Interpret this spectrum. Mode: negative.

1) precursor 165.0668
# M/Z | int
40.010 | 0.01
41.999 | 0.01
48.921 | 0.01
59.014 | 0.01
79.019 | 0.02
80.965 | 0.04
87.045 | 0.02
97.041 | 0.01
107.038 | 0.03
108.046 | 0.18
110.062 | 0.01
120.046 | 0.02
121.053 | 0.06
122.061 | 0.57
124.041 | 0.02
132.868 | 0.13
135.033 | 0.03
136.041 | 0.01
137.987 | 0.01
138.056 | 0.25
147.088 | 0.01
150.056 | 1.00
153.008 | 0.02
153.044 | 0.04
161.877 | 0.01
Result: Likely formula C8H10N2O2 ([M-H]-, ion C8H9N2O2-). The spectrum may be mixed. RT = 1.9 min Collision energy 77.

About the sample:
Sample origin: Mus musculus
Instrument: Thermo orbitrap exploris 240
Material: differentiated brown adipocytes
Genotype: control (empty vector)
Treatment: unlabeled BCAA
Run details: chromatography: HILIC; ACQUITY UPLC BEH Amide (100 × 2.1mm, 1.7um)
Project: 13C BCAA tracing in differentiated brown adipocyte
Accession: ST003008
